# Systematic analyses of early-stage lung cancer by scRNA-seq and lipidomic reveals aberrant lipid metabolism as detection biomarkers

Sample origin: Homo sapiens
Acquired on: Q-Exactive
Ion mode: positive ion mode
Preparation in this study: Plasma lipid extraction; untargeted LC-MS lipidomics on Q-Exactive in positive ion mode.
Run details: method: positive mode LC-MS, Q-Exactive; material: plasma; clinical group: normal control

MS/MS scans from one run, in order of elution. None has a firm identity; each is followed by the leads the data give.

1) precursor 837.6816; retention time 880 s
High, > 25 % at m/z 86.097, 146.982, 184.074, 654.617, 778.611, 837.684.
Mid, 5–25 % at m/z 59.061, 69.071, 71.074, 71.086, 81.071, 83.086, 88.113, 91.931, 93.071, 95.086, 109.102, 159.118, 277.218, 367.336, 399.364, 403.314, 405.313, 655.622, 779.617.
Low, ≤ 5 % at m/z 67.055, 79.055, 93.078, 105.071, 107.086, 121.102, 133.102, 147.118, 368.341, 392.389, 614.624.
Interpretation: Likely formula C47H95N2O6P ([M+Na]+, ion C47H95N2NaO6P+). Confidence 0.88.
Peaks:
59.061 = C2H7N2+
67.055 = C5H7+
69.071 = C5H9+
71.086 = C5H11+
81.071 = C6H9+
83.086 = C6H11+
86.097 = C5H12N+
88.113 = C5H14N+
93.071 = C7H9+
95.086 = C7H11+
109.102 = C8H13+
121.102 = C9H13+
147.118 = C11H15+
159.118 = C12H15+
277.218 = C18H29O2+
778.611 = C44H86NNaO6P+ (loss of C3H9N)
837.684 = C47H95N2NaO6P+ (precursor)

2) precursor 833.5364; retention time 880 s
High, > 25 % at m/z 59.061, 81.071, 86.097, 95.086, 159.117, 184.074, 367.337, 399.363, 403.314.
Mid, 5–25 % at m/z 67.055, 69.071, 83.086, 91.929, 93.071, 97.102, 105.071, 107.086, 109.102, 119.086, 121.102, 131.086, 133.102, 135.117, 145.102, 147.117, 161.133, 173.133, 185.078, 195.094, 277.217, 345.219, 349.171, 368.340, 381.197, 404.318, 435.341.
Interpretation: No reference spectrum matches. Formula: undetermined. Fragments with one fitting formula: 145.102 C11H13+, 135.117 C10H15+, 121.102 C9H13+, 119.086 C9H11+, 109.102 C8H13+, 107.086 C8H11+, 105.071 C8H9+, 97.102 C7H13+, 95.086 C7H11+, 93.071 C7H9+, 86.097 C5H12N+, 83.086 C6H11+, 81.071 C6H9+, 69.071 C5H9+, 67.055 C5H7+, 59.061 C2H7N2+.

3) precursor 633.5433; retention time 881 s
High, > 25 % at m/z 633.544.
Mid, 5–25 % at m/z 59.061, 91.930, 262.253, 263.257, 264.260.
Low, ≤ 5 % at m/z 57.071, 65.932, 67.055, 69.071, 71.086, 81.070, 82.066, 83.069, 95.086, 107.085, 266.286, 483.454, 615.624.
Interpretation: Ion formula probably C38H74NaO5+.

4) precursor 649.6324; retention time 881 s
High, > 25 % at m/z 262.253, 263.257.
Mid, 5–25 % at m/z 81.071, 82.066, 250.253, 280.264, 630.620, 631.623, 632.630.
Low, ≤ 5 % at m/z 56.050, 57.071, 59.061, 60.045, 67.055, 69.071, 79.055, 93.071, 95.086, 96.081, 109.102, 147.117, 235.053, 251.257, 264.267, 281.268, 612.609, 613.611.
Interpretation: Likely the lipid Cer 42:2;O2 (C42H81NO3, [M+H]+). What was isolated is the M+1 isotope of that ion. Confidence 0.90.

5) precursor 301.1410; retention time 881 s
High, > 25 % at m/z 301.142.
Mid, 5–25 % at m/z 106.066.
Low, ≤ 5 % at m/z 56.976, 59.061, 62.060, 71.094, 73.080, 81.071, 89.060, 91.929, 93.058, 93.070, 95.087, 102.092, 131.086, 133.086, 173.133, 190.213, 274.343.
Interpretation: Ion formula probably C13H21N2O6+. This spectrum alone may not be enough to confirm it. Confidence 0.53.
Peaks:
59.061 = C2H7N2+
62.060 = C2H8NO+
81.071 = C6H9+
89.060 = C4H9O2+
93.070 = C7H9+
95.087 = C7H11+
102.092 = C5H12NO+ (loss of C8H9NO5)
106.066 = C7H8N+ (loss of C6H13NO6)
131.086 = C10H11+ (loss of C3H10N2O6)
133.086 = C6H13O3+ (loss of C7H8N2O3)
301.142 = C13H21N2O6+ (precursor)

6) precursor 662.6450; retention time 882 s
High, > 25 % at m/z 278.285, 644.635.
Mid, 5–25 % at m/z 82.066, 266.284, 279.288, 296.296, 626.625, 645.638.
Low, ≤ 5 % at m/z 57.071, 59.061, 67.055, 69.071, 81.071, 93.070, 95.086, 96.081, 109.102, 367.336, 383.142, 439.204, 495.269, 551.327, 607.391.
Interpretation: A weak lead: Cer 43:2;O2, C43H83NO3, [M+H]+. Confidence 0.54.
Peaks:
82.066 = C5H8N+
95.086 = C7H11+
266.284 = C18H36N+
278.285 = C19H36N+
296.296 = C19H38NO+
626.625 = C43H80NO+ (loss of 2 H2O)
644.635 = C43H82NO2+ (loss of H2O)

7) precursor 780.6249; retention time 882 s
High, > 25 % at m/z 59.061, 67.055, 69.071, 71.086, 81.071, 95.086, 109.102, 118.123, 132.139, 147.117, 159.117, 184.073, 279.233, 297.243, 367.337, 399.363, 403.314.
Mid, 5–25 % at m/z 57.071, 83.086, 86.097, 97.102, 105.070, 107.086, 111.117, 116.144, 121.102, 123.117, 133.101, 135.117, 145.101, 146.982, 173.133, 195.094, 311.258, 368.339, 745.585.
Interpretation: Ion formula probably C42H86NO11+. This spectrum alone may not be enough to confirm it. Confidence 0.50.
Peaks:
57.071 = C4H9+
67.055 = C5H7+
69.071 = C5H9+
71.086 = C5H11+
81.071 = C6H9+
83.086 = C6H11+
95.086 = C7H11+
97.102 = C7H13+
105.070 = C8H9+
107.086 = C8H11+
109.102 = C8H13+
111.117 = C8H15+
121.102 = C9H13+
123.117 = C9H15+
133.101 = C10H13+
135.117 = C10H15+
145.101 = C11H13+
147.117 = C11H15+
159.117 = C12H15+
173.133 = C13H17+
279.233 = C18H31O2+
297.243 = C18H33O3+
311.258 = C19H35O3+
367.337 = C27H43+
399.363 = C28H47O+
745.585 = C42H81O10+ (loss of H2O + NH3)

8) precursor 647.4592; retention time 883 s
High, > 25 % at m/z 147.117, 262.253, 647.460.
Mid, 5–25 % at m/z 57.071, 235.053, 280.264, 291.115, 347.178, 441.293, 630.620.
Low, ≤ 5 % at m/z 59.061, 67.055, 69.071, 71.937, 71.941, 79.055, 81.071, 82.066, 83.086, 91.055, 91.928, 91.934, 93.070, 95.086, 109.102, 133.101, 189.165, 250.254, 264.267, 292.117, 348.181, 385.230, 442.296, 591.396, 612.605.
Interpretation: Likely formula C42H63O3P ([M+H]+, ion C42H64O3P+). Confidence 0.93.
Ranked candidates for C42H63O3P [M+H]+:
Irgafos 168, CC(C)(C)c1ccc(OP(Oc2ccc(C(C)(C)C)cc2C(C)(C)C)Oc2ccc(C(C)(C)C)cc2C(C)(C)C)c(C(C)(C)C)c1, p=0.30
tris(3,5-ditert-butylphenyl) phosphite, CC(C)(C)c1cc(OP(Oc2cc(C(C)(C)C)cc(C(C)(C)C)c2)Oc2cc(C(C)(C)C)cc(C(C)(C)C)c2)cc(C(C)(C)C)c1, p=0.04
tris[2-tert-butyl-4-(2-methylpropyl)phenyl] phosphite, CC(C)Cc1ccc(OP(Oc2ccc(CC(C)C)cc2C(C)(C)C)Oc2ccc(CC(C)C)cc2C(C)(C)C)c(C(C)(C)C)c1, p=0.03
tris(2,5-ditert-butylphenyl) phosphite, CC(C)(C)c1ccc(C(C)(C)C)c(OP(Oc2cc(C(C)(C)C)ccc2C(C)(C)C)Oc2cc(C(C)(C)C)ccc2C(C)(C)C)c1, p=0.03
other, p=0.60
Peaks:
57.071 = C4H9+
81.071 = C6H9+
91.055 = C7H7+
109.102 = C8H13+
133.101 = C10H13+
147.117 = C11H15+
189.165 = C14H21+
235.053 = C12H12O3P+
291.115 = C16H20O3P+
347.178 = C20H28O3P+
591.396 = C38H56O3P+ (loss of C4H8)
647.460 = C42H64O3P+ (precursor)

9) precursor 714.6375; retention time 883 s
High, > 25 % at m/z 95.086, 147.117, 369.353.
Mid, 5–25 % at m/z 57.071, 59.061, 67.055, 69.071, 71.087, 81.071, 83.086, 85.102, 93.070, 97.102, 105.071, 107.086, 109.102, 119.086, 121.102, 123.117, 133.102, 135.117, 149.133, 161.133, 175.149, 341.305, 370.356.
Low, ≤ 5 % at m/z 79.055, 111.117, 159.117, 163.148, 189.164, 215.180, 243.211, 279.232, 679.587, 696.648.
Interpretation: Ion formula probably C46H84NO4+. Confidence 0.76.
Peaks:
57.071 = C4H9+
67.055 = C5H7+
69.071 = C5H9+
71.087 = C5H11+
81.071 = C6H9+
83.086 = C6H11+
85.102 = C6H13+
93.070 = C7H9+
95.086 = C7H11+
97.102 = C7H13+
105.071 = C8H9+
107.086 = C8H11+
109.102 = C8H13+
111.117 = C8H15+
119.086 = C9H11+
121.102 = C9H13+
123.117 = C9H15+
133.102 = C10H13+
135.117 = C10H15+
147.117 = C11H15+
149.133 = C11H17+
159.117 = C12H15+
161.133 = C12H17+
163.148 = C12H19+
175.149 = C13H19+
189.164 = C14H21+
215.180 = C16H23+
243.211 = C18H27+
279.232 = C18H31O2+
341.305 = C21H41O3+
369.353 = C27H45+

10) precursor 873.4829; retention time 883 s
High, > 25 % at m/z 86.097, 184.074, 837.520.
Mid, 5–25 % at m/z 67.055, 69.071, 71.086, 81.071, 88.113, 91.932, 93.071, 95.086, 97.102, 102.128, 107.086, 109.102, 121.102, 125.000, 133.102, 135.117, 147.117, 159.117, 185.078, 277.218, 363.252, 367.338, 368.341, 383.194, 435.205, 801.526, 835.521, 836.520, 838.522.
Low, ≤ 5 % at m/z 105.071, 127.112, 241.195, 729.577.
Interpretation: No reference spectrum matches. Formula: undetermined. Fragments with one fitting formula: 135.117 C10H15+, 109.102 C8H13+, 107.086 C8H11+, 102.128 C6H16N+, 97.102 C7H13+, 95.086 C7H11+, 93.071 C7H9+, 88.113 C5H14N+, 86.097 C5H12N+, 81.071 C6H9+, 71.086 C5H11+, 69.071 C5H9+, 67.055 C5H7+.

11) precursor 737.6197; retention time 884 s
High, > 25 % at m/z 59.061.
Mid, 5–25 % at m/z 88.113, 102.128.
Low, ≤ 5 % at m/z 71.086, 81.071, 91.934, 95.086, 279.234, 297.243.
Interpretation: Ion formula probably C47H81N2O4+. This ion alone may not settle the call. Confidence 0.64.
Peaks:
59.061 = C2H7N2+
88.113 = C5H14N+
102.128 = C6H16N+
279.234 = C18H31O2+

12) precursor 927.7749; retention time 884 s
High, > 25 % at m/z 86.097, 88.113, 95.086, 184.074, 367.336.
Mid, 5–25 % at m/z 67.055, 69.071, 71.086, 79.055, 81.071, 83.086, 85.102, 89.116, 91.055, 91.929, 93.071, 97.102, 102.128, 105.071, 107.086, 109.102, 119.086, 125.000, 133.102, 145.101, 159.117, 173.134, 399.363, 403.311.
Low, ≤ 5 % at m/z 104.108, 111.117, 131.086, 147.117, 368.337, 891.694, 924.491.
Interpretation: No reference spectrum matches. Formula: undetermined. Fragments with one fitting formula: 173.134 C13H17+, 109.102 C8H13+, 107.086 C8H11+, 105.071 C8H9+, 102.128 C6H16N+, 97.102 C7H13+, 95.086 C7H11+, 93.071 C7H9+, 91.055 C7H7+, 88.113 C5H14N+, 86.097 C5H12N+, 85.102 C6H13+, 83.086 C6H11+, 81.071 C6H9+, 79.055 C6H7+, 71.086 C5H11+, 69.071 C5H9+, 67.055 C5H7+.

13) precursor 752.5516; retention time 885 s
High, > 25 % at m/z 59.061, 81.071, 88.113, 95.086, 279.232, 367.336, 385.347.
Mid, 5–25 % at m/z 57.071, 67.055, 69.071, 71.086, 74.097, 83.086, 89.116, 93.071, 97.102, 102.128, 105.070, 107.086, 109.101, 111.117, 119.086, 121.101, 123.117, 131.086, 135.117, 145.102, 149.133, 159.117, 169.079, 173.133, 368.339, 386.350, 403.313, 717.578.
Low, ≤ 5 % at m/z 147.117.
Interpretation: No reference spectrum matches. Formula: undetermined. Fragments with one fitting formula: 145.102 C11H13+, 131.086 C10H11+, 119.086 C9H11+, 111.117 C8H15+, 107.086 C8H11+, 105.070 C8H9+, 102.128 C6H16N+, 97.102 C7H13+, 95.086 C7H11+, 93.071 C7H9+, 88.113 C5H14N+, 83.086 C6H11+, 81.071 C6H9+, 74.097 C4H12N+, 71.086 C5H11+, 69.071 C5H9+, 67.055 C5H7+, 59.061 C2H7N2+, 57.071 C4H9+.

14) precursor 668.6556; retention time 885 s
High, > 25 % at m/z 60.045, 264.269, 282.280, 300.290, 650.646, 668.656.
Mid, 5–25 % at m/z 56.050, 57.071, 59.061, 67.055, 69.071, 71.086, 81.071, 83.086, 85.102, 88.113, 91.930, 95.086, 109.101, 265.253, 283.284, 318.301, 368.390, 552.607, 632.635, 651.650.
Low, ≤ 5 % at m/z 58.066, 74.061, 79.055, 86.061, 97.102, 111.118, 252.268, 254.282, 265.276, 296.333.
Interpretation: Likely the lipid Cer 42:0;O3 (C42H85NO4, [M+H]+). Confidence 0.71.
Peaks:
56.050 = C3H6N+
57.071 = C4H9+
60.045 = C2H6NO+
67.055 = C5H7+
69.071 = C5H9+
71.086 = C5H11+
81.071 = C6H9+
83.086 = C6H11+
85.102 = C6H13+
86.061 = C4H8NO+
88.113 = C5H14N+
95.086 = C7H11+
97.102 = C7H13+
109.101 = C8H13+
264.269 = C18H34N+
265.253 = C18H33O+
282.280 = C18H36NO+
300.290 = C18H38NO2+
318.301 = C18H40NO3+
368.390 = C24H50NO+
552.607 = C37H78NO+ (loss of C5H8O3)
632.635 = C42H82NO2+ (loss of 2 H2O)
650.646 = C42H84NO3+ (loss of H2O)
668.656 = C42H86NO4+ (precursor)

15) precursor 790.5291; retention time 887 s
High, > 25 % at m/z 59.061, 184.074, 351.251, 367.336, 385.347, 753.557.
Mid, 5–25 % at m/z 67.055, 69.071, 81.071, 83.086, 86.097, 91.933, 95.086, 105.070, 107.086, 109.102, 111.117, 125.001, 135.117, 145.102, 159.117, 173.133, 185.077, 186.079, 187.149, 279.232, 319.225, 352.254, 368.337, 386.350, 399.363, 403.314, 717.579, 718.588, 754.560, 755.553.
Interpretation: Ion formula probably C41H77NO11P+. A better scan would help confirm this. Confidence 0.63.
Ranked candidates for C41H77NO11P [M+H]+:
CCCCCCCCCCCCCCC(=O)OCC(COP(=O)(O)OCC[N+](C)(C)C)OC(=O)CC=CCC1C(O)CC(O)C1C=CC(O)CCCCC, p=0.05
CCCCCCCCCCCCCCC(=O)OC(COC(=O)CC=CCC1C(O)CC(O)C1C=CC(O)CCCCC)COP(=O)(O)OCC[N+](C)(C)C, p=0.05
CCCCCCCCCCCCCCCC(=O)OCC(COP(=O)(O)OCC[N+](C)(C)C)OC(=O)CCCCCCCC(C=CC=O)OC1CCCCO1, p=0.03
other, p=0.87
Peaks:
67.055 = C5H7+
69.071 = C5H9+
81.071 = C6H9+
83.086 = C6H11+
86.097 = C5H12N+
95.086 = C7H11+
105.070 = C8H9+
107.086 = C8H11+
109.102 = C8H13+
111.117 = C8H15+
125.001 = C2H6O4P+
135.117 = C10H15+
145.102 = C11H13+
159.117 = C12H15+
173.133 = C13H17+
187.149 = C14H19+
279.232 = C18H31O2+
367.336 = C27H43+
385.347 = C27H45O+
399.363 = C28H47O+

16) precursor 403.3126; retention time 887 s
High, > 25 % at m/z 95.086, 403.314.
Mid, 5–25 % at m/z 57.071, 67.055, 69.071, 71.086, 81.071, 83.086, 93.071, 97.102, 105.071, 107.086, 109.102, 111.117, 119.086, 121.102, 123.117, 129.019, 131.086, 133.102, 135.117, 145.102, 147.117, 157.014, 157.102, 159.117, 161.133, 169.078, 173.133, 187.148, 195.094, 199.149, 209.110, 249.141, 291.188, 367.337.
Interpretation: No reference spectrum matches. Candidate ion formulas, none certain: C28H39N2+ (89% of fragment height). Mass differences fit HCl to 367.337. Fragments with one fitting formula: 161.133 C12H17+, 145.102 C11H13+, 135.117 C10H15+, 123.117 C9H15+, 121.102 C9H13+, 111.117 C8H15+, 109.102 C8H13+, 107.086 C8H11+, 105.071 C8H9+, 97.102 C7H13+, 95.086 C7H11+, 93.071 C7H9+, 83.086 C6H11+, 81.071 C6H9+, 71.086 C5H11+, 69.071 C5H9+, 67.055 C5H7+, 57.071 C4H9+.
